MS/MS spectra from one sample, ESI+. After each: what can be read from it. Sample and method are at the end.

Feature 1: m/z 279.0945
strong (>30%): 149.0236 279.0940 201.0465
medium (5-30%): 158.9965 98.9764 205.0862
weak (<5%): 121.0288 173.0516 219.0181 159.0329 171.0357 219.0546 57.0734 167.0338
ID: Ion formula C18H16OP+; adduct and structure open. RT 13 s.

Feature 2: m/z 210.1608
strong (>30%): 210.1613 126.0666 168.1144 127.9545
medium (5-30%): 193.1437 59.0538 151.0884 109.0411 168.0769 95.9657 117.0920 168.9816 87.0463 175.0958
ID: Ion formula probably C11H20N3O+. The call may need more than this one scan. RT 14 s.

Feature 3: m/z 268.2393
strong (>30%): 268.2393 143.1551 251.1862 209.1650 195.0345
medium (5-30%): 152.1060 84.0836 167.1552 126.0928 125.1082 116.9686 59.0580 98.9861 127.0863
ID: Losses from the precursor: C3H9N to 209.1650. By mass alone: 167.1552 C10H19N2+, 143.1551 C8H19N2+, 126.0928 C7H12NO+, 125.1082 C7H13N2+. Formula: undetermined. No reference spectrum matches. RT 15 s.

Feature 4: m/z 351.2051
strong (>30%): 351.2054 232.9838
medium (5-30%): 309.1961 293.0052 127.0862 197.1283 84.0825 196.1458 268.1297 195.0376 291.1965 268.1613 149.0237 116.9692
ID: Losses from the precursor: C2H2O to 309.1961. Formula: undetermined. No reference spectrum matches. RT 16 s.

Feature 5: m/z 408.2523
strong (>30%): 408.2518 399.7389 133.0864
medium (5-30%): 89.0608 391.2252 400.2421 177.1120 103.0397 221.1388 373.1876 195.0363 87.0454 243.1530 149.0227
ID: Losses from the precursor: NH3 to 391.2252. By mass alone: 103.0397 C4H7O3+, 89.0608 C4H9O2+, 87.0454 C4H7O2+. Often a marker: 89.0608 (polyethylene glycol unit); isomers are possible. Formula: undetermined. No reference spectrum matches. RT 19 s.

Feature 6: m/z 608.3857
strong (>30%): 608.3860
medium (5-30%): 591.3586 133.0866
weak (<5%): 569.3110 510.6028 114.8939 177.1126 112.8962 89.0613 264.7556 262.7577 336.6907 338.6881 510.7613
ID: Likely HO-PEG13-OH, OCCOCCOCCOCCOCCOCCOCCOCCOCCOCCOCCOCCOCCO (C26H54O14, [M+NH4]+). Class: Organooxygen compounds. This scan alone may not settle the call. RT 21 s.
Annotated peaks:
133.0866 C6H13O3+ from *CCOCCOCCO
177.1126 C8H17O4+ from *CCOCCOCCOCCO
591.3586 C26H55O14+
608.3860 C26H58NO14+ (precursor)
Chance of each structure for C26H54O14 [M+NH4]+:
HO-PEG13-OH, OCCOCCOCCOCCOCCOCCOCCOCCOCCOCCOCCOCCOCCO, p=80%
none of these, p=20%

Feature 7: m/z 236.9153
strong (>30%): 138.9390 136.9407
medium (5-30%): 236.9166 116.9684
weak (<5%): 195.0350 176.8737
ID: Likely inorganic or metal-containing ion. RT 23 s.

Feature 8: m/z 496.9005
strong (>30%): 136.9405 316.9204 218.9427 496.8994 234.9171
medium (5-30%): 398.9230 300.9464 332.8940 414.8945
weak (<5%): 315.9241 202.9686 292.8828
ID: Likely inorganic or metal-containing ion. RT 23 s.

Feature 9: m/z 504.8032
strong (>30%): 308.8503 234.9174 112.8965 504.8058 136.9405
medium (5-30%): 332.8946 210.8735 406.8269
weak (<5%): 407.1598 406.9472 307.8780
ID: Likely inorganic or metal-containing ion. RT 23 s.

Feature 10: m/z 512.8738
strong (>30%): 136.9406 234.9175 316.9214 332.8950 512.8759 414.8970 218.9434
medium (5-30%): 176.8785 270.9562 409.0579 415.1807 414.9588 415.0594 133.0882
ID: Likely inorganic or metal-containing ion. RT 27 s.

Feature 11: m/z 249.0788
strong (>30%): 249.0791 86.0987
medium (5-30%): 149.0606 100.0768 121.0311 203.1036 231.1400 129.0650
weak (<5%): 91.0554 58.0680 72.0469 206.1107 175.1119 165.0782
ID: By mass alone: 91.0554 C7H7+. Formula: undetermined. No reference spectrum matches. RT 28 s.

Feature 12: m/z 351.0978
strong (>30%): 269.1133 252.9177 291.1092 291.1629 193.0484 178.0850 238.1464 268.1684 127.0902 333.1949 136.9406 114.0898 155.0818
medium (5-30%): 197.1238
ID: Formula: undetermined. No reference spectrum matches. RT 29 s.

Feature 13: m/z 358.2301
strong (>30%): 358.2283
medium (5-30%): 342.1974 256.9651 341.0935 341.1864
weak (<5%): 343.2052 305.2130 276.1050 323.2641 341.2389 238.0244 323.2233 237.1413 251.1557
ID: Likely CNc1ccc(C(=C2C=CC(=[N+](C)C)C=C2)c2ccc(N(C)C)cc2)cc1 (C24H28N3, [M]+). RT 29 s.

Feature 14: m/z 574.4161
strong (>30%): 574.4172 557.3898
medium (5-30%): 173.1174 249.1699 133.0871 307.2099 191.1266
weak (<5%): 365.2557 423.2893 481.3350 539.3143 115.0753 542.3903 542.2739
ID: Losses from the precursor: NH3 to 557.3898. By mass alone: 133.0871 C6H13O3+. Formula: undetermined. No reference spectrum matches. RT 33 s.

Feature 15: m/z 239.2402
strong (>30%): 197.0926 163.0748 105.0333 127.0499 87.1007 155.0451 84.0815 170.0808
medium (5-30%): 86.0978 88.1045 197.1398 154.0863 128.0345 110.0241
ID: Formula: undetermined. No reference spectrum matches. RT 43 s.

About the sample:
Organism or sample type: Homo sapiens
This injection: material: white subcutaneous adipose tissue; method: QTOF positive mode
Title: Metabolomics Workbench ST000662 - GNPS - Lipidomics of hormone-sensitive lipase variants
Repository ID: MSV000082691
